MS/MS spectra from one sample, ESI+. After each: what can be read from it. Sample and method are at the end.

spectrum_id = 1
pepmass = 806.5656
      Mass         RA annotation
  806.5685         90 C44H82NNaO8P+ precursor
  749.4977         10
  748.4907         31
  747.4894         63 C41H73NaO8P+
  624.4998         28
  623.5033         55
  602.5215         15
  601.5190         28
  502.3300          8 C26H49NO6P+
  467.2537          8
  185.0761         10
  184.0732         67
  146.9817        100 C2H5NaO4P+
   86.0986          8
Annotation: Best ion formula, uncertain: C44H82NNaO8P+. Class: Glycerophospholipids. RT = 8.2 min

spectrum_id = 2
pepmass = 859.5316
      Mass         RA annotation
  857.5266          4
  856.5004          6
  806.5610          3
  601.5135         12
  600.5044         44
  599.5050        100 C39H67O4+
  574.4911          5
  502.3253          3
  337.2737          6 C21H37O3+
  283.0190         16
  263.2362         12 C18H31O+
  121.1015          4   C9H13+
   95.0855          3
Annotation: Tentatively the lipid PI 36:4 (C45H79O13P, [M+H]+). RT = 8.3 min

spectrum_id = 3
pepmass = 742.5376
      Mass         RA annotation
  604.5363         18
  603.5374         49 C39H71O4+
  601.5095         11
  600.5064         39
  599.5027         76 C39H67O4+
  339.2852          8
  337.2747         20 C21H37O3+
  309.2970         12
  308.2965         74
  307.2823         28
  306.2787        100 C20H36NO+
  263.2406          7
  184.0747         83
  149.1337          6
Annotation: Best ion formula, uncertain: C41H77NO8P+. Class: Glycerophospholipids. RT = 8.5 min

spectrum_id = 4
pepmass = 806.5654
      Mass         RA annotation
  806.5657        100 C44H82NNaO8P+ precursor
  749.5001          6
  748.4977         22
  747.4952         58 C41H73NaO8P+
  624.5038         31
  623.4998         61
  602.5236         12
  601.5186         17
  502.3351          5
  465.2325          5
  184.0735         51
  164.9941          5
  146.9813         76 C2H5NaO4P+
   86.0972          7  C5H12N+
Annotation: Best ion formula, uncertain: C44H82NNaO8P+. Class: Glycerophospholipids. RT = 8.6 min

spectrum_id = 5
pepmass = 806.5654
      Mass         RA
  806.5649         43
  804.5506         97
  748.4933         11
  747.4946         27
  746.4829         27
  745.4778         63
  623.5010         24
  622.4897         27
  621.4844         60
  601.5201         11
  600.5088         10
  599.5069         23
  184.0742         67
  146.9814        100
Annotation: Best ion formula, uncertain: C46H81NO8P+. This scan alone may not settle the call. RT = 9.2 min

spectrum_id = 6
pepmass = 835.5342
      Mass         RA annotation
  578.5202          5
  577.5154         20
  576.5071         43
  575.5041        100 C37H67O4+
  313.2740          4
  263.2367          4 C18H31O+
  239.2382          5 C16H31O+
  184.0748          6
Annotation: Tentatively the lipid PI 34:2 (C43H79O13P, [M+H]+). RT = 9.4 min

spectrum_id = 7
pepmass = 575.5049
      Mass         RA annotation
  575.5037        100 C37H67O4+ precursor
  263.2369         11 C18H31O+
  239.2359          9 C16H31O+
  175.1512          4
  163.1457          4
  161.1337          5
  137.1326          5  C10H17+
  135.1136          6
  133.1038          7
  123.1182          7
  109.1010         19   C8H13+
   95.0858         19   C7H11+
   81.0694          4    C6H9+
   67.0551          6    C5H7+
Annotation: Best ion formula, uncertain: C37H67O4+. The call may need more than this one scan. RT = 9.6 min

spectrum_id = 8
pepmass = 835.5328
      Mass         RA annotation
  578.5179          4
  577.5132         16
  576.5078         41
  575.5035        100 C37H67O4+
  313.2726          3
  263.2378          4
  239.2369          4 C16H31O+
  184.0734          5
Annotation: Tentatively the lipid PI 34:2 (C43H79O13P, [M+H]+). RT = 9.9 min

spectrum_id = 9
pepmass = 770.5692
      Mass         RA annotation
  770.5737          8 C43H81NO8P+ precursor
  631.5579          3
  602.5262          7
  601.5180         19 C39H69O4+
  600.5079          8
  599.5042         15 C39H67O4+
  597.4890          4
  575.5005          9 C37H67O4+
  339.2877          3
  195.0023         49
  185.0800          4
  184.0736        100
  133.1035          3
Annotation: Best ion formula, uncertain: C43H81NO8P+. This scan alone may not settle the call. RT = 10.2 min

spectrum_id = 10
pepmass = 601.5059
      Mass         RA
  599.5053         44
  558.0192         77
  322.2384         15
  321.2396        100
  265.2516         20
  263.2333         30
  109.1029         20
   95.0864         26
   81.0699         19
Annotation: Not annotated. RT = 10.3 min

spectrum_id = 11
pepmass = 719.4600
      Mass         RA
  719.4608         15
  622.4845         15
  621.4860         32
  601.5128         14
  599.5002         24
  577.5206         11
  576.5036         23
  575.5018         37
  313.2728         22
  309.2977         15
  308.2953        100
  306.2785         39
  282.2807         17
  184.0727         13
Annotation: Best ion formula, uncertain: C39H69NaO8P+. RT = 10.7 min

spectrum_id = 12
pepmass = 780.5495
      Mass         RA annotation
  780.5524        100 C42H80NNaO8P+ precursor
  778.5600          5
  723.4848          7
  722.4858         27 C39H72NaO8P+•
  721.4789         67 C39H71NaO8P+
  599.4911          6
  598.4857         19
  597.4827         64
  576.5082         13
  575.5059         25
  307.2654          7
  184.0730         51
  164.9934          7
  146.9817         96 C2H5NaO4P+
Annotation: Likely formula C42H80NO8P ([M+Na]+, ion C42H80NNaO8P+). Class: Glycerophospholipids. RT = 11.6 min

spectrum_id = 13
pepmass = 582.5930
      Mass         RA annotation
  558.0199          5
  538.5376         12
  537.5281         20
  300.3109          9
  299.3066         49 C18H39N2O+
  283.2834         18
  282.2790        100 C18H36NO+
  281.2955         27 C18H37N2+
  254.2440          3
Annotation: Likely N-[2-(hexadecanoylamino)ethyl]octadecanamide, CCCCCCCCCCCCCCCCCC(=O)NCCNC(=O)CCCCCCCCCCCCCCC or a close isomer (C36H72N2O2, [M+NH4]+). RT = 12.0 min.
Possible structures for C36H72N2O2 [M+NH4]+ (probability): N-[2-(hexadecanoylamino)ethyl]octadecanamide, CCCCCCCCCCCCCCCCCC(=O)NCCNC(=O)CCCCCCCCCCCCCCC (71%) | not listed (29%)

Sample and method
Instrument: maXis
Method: no injection blank
Run type: blank
Project: GFOP - Food - Plate15 grain
